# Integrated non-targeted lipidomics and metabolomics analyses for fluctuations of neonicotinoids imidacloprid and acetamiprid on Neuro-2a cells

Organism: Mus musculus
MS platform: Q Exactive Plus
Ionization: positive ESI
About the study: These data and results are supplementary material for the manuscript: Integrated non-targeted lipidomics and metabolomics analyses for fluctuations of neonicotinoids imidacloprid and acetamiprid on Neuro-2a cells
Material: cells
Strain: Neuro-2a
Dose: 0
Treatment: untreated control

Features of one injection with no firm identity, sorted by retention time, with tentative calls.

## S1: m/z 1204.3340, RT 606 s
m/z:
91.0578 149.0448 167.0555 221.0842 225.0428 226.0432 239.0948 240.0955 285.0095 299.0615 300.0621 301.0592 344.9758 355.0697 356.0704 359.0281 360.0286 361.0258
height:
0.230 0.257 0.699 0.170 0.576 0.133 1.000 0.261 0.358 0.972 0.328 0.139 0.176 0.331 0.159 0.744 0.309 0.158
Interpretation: Reads as siloxane background ion. (p = 0.95)

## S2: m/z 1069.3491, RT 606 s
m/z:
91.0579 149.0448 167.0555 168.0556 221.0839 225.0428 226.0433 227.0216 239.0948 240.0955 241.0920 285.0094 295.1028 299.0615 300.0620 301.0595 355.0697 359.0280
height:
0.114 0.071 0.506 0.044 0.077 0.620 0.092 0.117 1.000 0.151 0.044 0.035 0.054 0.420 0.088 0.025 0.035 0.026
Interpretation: Reads as siloxane background ion. (p = 0.95)

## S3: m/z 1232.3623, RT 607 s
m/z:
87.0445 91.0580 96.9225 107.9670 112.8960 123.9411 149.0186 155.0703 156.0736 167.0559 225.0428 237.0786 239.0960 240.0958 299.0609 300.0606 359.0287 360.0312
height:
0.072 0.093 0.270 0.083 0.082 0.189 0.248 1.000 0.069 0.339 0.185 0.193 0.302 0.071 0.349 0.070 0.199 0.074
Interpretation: Small ions: 155.0703 C8H11O3+, 87.0445 C4H7O2+. No confident formula. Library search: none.

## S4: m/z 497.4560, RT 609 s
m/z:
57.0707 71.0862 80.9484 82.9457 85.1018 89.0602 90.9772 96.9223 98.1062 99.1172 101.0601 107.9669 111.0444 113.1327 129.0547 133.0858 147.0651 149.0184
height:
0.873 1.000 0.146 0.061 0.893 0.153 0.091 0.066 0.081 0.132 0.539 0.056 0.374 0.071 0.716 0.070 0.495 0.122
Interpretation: Small ions: 129.0547 C6H9O3+, 113.1327 C8H17+, 111.0444 C6H7O2+, 101.0601 C5H9O2+, 99.1172 C7H15+, 89.0602 C4H9O2+, 85.1018 C6H13+, 71.0862 C5H11+. No confident formula. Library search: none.

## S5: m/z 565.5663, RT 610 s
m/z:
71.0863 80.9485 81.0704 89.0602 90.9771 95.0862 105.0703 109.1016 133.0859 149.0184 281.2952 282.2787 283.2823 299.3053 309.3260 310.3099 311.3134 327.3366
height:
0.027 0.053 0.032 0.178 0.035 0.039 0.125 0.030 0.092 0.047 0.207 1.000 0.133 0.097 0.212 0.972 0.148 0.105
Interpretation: The ion is C36H73N2O2+.

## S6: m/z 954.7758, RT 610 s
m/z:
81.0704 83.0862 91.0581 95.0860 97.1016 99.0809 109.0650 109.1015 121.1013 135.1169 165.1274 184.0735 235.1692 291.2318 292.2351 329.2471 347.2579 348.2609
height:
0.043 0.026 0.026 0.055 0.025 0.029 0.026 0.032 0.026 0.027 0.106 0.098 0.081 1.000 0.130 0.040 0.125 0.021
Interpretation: Best ion formula, uncertain: C59H104NO8+. (p = 0.65).
Fragment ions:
  347.2579 C22H35O3+
  291.2318 C19H31O2+
  235.1692 C15H23O2+
  165.1274 C11H17O+
  95.0860 C7H11+
  81.0704 C6H9+

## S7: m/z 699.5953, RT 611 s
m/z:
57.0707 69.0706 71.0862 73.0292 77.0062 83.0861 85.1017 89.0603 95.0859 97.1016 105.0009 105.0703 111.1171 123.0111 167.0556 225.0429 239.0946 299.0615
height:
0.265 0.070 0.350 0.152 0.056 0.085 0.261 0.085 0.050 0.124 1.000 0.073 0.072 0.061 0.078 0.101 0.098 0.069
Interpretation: Best ion formula, uncertain: C42H83O5S+. Likely class: Carboxylic acids and derivatives. (p = 0.89).
Fragment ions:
  239.0946 C9H19O5S+
  123.0111 C3H7O3S+
  111.1171 C8H15+
  105.0703 C8H9+
  105.0009 C3H5O2S+
  97.1016 C7H13+
  95.0859 C7H11+
  85.1017 C6H13+
  83.0861 C6H11+
  77.0062 C2H5OS+
  73.0292 C3H5O2+
  71.0862 C5H11+
  69.0706 C5H9+
  57.0707 C4H9+

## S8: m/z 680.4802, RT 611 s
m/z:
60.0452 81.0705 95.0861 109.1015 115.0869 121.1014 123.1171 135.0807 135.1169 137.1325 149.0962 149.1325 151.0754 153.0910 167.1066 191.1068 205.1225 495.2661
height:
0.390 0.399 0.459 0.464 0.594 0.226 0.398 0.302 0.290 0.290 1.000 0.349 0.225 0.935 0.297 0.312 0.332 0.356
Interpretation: Best ion formula, uncertain: C42H67NO4P+. Another ion of the same compound would help confirm this. (p = 0.56).
Fragment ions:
  495.2661 C30H40O4P+
  149.1325 C11H17+
  149.0962 C10H13O+
  137.1325 C10H17+
  135.1169 C10H15+
  135.0807 C9H11O+
  109.1015 C8H13+
  95.0861 C7H11+
  81.0705 C6H9+

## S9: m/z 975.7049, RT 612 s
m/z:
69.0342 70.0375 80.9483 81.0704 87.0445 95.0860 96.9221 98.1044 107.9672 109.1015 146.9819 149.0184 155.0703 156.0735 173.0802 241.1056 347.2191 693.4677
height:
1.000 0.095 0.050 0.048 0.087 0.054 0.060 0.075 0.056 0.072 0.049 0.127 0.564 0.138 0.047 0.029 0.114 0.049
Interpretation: Small ions: 109.1015 C8H13+, 95.0860 C7H11+, 87.0445 C4H7O2+, 69.0342 C4H5O+. No confident formula. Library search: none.

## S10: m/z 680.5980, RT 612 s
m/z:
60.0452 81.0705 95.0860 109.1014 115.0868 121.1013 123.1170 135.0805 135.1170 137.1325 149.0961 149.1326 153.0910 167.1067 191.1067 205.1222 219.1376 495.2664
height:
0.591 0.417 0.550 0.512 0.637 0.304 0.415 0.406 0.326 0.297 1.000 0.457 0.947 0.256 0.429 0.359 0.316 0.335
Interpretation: Small ions: 149.1326 C11H17+, 149.0961 C10H13O+, 137.1325 C10H17+, 135.1170 C10H15+, 135.0805 C9H11O+, 115.0868 C5H11N2O+, 109.1014 C8H13+, 95.0860 C7H11+, 81.0705 C6H9+, 60.0452 C2H6NO+. No confident formula. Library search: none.

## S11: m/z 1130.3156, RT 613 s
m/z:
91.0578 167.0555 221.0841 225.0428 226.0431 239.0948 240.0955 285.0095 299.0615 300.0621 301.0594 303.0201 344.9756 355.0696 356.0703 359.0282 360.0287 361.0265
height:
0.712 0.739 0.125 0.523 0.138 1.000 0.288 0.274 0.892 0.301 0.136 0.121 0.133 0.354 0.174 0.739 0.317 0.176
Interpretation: Reads as siloxane background ion. (p = 0.95)

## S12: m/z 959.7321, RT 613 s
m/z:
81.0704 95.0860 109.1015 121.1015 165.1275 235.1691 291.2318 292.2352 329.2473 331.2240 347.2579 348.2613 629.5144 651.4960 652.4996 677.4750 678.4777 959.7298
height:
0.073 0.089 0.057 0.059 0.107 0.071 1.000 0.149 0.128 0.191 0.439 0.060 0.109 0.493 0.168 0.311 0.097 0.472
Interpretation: Best ion formula, uncertain: C59H100NaO8+. (p = 0.58).
Fragment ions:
  959.7298 precursor
  677.4750 C41H66NaO6+
  651.4960 C40H68NaO5+
  291.2318 C19H31O2+
  235.1691 C15H23O2+
  165.1275 C11H17O+
  109.1015 C8H13+
  95.0860 C7H11+
  81.0704 C6H9+

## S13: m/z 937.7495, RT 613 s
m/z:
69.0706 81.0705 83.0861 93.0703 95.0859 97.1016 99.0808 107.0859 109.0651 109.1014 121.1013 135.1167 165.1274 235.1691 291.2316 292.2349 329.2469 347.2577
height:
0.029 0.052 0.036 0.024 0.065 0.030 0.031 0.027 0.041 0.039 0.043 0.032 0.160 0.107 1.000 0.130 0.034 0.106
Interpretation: Small ions: 95.0859 C7H11+, 81.0705 C6H9+. No confident formula. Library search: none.

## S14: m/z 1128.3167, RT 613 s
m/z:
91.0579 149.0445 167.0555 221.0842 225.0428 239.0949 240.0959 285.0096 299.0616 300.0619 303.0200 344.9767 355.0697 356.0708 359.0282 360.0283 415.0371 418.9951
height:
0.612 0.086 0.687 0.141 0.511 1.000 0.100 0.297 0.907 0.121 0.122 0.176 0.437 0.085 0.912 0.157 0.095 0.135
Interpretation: Reads as siloxane background ion. (p = 0.95)

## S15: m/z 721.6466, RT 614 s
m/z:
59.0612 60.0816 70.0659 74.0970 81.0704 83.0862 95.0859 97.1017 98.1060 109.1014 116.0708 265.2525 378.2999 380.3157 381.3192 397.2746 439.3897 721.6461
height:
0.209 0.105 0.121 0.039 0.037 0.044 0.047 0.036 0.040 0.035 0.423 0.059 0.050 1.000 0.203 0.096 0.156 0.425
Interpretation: Small ions: 116.0708 C5H10NO2+, 70.0659 C4H8N+, 60.0816 C3H10N+. Formula candidates: C44H85N2O5+ 0.12. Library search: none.

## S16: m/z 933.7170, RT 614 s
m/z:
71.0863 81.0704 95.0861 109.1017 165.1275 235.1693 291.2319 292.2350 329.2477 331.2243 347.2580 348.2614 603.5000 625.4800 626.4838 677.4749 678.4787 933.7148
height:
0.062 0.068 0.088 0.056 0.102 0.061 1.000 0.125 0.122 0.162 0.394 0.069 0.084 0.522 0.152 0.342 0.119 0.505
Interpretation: Small ions: 109.1017 C8H13+, 95.0861 C7H11+, 81.0704 C6H9+, 71.0863 C5H11+. No confident formula. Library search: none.

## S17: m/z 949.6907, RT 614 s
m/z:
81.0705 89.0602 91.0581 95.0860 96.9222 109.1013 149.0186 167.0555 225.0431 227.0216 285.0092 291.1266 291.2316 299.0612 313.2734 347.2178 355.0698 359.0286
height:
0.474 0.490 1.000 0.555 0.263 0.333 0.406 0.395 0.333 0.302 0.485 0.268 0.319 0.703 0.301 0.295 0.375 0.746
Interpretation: Small ions: 109.1013 C8H13+, 95.0860 C7H11+, 89.0602 C4H9O2+, 81.0705 C6H9+. No confident formula. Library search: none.

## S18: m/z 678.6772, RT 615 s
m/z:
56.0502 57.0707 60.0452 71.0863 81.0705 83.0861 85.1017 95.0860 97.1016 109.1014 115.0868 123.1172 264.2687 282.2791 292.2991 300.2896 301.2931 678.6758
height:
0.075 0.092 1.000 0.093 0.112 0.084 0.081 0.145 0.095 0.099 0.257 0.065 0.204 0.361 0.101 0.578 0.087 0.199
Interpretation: Best ion formula, uncertain: C44H88NO3+. (p = 0.58).
Fragment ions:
  678.6758 precursor
  300.2896 C18H38NO2+
  282.2791 C18H36NO+
  264.2687 C18H34N+
  109.1014 C8H13+
  97.1016 C7H13+
  95.0860 C7H11+
  85.1017 C6H13+
  83.0861 C6H11+
  81.0705 C6H9+
  71.0863 C5H11+
  60.0452 C2H6NO+
  57.0707 C4H9+
  56.0502 C3H6N+

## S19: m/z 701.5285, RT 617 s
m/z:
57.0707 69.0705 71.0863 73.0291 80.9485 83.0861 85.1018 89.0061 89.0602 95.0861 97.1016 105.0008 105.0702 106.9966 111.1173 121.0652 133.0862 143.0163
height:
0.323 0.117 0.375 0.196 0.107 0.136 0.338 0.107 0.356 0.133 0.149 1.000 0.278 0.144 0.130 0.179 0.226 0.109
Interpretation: Small ions: 133.0862 C6H13O3+, 121.0652 C8H9O+, 111.1173 C8H15+, 105.0702 C8H9+, 97.1016 C7H13+, 95.0861 C7H11+, 89.0602 C4H9O2+, 85.1018 C6H13+, 83.0861 C6H11+, 73.0291 C3H5O2+, 71.0863 C5H11+, 69.0705 C5H9+. No confident formula. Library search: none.

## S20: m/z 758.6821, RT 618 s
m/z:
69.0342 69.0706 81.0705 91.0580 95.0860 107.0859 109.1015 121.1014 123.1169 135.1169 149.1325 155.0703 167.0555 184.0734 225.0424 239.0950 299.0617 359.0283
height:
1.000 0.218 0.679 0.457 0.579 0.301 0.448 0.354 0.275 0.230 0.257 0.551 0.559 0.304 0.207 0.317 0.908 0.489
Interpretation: Small ions: 155.0703 C8H11O3+, 149.1325 C11H17+, 135.1169 C10H15+, 109.1015 C8H13+, 107.0859 C8H11+, 95.0860 C7H11+, 81.0705 C6H9+, 69.0706 C5H9+, 69.0342 C4H5O+. No confident formula. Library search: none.

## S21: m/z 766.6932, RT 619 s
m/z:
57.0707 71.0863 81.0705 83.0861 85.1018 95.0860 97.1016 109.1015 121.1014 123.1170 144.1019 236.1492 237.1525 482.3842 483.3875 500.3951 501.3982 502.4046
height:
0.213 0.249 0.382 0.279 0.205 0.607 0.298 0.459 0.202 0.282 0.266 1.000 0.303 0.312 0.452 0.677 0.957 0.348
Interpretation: Best ion formula, uncertain: C47H92NO6+. (p = 0.57).
Fragment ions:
  500.3951 C28H54NO6+
  482.3842 C28H52NO5+
  236.1492 C10H22NO5+
  109.1015 C8H13+
  97.1016 C7H13+
  95.0860 C7H11+
  85.1018 C6H13+
  83.0861 C6H11+
  81.0705 C6H9+
  71.0863 C5H11+
  57.0707 C4H9+

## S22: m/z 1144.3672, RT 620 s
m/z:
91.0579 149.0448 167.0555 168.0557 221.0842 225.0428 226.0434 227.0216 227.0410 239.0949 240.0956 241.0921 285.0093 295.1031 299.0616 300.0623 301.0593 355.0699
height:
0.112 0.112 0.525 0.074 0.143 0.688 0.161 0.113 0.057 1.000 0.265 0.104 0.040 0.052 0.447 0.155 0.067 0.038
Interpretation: Reads as siloxane background ion. (p = 0.95)

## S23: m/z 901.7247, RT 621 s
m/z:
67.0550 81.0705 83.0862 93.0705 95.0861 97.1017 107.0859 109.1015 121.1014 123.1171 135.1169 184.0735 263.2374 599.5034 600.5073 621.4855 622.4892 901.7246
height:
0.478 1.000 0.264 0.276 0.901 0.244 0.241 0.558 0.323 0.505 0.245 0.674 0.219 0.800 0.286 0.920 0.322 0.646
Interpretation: Small ions: 135.1169 C10H15+, 109.1015 C8H13+, 107.0859 C8H11+, 97.1017 C7H13+, 95.0861 C7H11+, 93.0705 C7H9+, 83.0862 C6H11+, 81.0705 C6H9+, 67.0550 C5H7+. No confident formula. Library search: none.

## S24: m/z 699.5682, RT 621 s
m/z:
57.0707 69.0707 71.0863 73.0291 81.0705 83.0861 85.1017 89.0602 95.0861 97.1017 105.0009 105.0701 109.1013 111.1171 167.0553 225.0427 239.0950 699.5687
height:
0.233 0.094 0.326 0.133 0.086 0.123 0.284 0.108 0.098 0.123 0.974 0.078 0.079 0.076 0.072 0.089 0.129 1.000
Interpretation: Likely formula C46H76O3 ([M+Na]+, ion C46H76NaO3+). Another ion of the same compound would help confirm this. (p = 0.84).
Fragment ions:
  699.5687 precursor
  111.1171 C8H15+
  109.1013 C8H13+
  105.0701 C8H9+
  97.1017 C7H13+
  95.0861 C7H11+
  85.1017 C6H13+
  83.0861 C6H11+
  81.0705 C6H9+
  73.0291 C3H5O2+
  71.0863 C5H11+
  69.0707 C5H9+
  57.0707 C4H9+

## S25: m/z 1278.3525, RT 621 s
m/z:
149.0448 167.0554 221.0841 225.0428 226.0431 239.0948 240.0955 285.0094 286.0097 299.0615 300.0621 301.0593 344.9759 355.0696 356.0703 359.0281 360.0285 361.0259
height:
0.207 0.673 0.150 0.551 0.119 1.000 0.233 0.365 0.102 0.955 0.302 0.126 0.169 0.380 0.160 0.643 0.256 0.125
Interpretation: Reads as siloxane background ion. (p = 0.95)
